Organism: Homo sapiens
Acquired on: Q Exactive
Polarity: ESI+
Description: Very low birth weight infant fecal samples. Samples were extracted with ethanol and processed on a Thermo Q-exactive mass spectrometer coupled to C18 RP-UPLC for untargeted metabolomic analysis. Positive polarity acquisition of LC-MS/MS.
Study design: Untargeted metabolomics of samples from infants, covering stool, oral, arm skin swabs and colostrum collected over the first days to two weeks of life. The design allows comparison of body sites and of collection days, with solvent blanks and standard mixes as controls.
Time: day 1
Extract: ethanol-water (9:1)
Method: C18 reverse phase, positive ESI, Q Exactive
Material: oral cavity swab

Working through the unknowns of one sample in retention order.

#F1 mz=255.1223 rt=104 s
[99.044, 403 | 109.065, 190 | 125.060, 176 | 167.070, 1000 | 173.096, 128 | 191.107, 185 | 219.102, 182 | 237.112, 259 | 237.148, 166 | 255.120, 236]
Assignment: Ion formula C13H19O5+; adduct and structure open. This scan alone may not settle the call. Confidence 0.91.
Assigned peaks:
  255.120: C13H19O5+ precursor
  237.112: C13H17O4+ loss of H2O
  219.102: C13H15O3+ loss of 2 H2O
  191.107: C12H15O2+ loss of CH2O2 + H2O
  173.096: C12H13O+ loss of CH6O4
  167.070: C9H11O3+ loss of C4H8O2
  125.060: C7H9O2+
  109.065: C7H9O+
  99.044: C5H7O2+

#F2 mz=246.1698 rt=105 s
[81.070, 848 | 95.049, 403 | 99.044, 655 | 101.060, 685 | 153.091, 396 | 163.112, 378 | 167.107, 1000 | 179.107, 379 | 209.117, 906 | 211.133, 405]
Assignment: Ion C12H24NO4+, likely [M+NH4]+ of C12H20O4; structure open. Confidence 0.84.
Assigned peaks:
  211.133: C12H19O3+ loss of H2O + NH3
  179.107: C11H15O2+ loss of CH9NO2
  167.107: C10H15O2+ loss of C2H9NO2
  163.112: C11H15O+ loss of CH9NO3
  153.091: C9H13O2+ loss of C3H11NO2
  101.060: C5H9O2+
  99.044: C5H7O2+
  95.049: C6H7O+
  81.070: C6H9+

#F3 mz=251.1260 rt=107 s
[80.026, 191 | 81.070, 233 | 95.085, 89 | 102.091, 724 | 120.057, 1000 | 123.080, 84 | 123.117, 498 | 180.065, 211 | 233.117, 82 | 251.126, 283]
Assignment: Ion formula probably C14H19O4+. This scan alone may not settle the call. Confidence 0.72.
Assigned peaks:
  251.126: C14H19O4+ precursor
  233.117: C14H17O3+ loss of H2O
  123.117: C9H15+
  120.057: C8H8O+•
  95.085: C7H11+
  81.070: C6H9+
  80.026: C5H4O+•
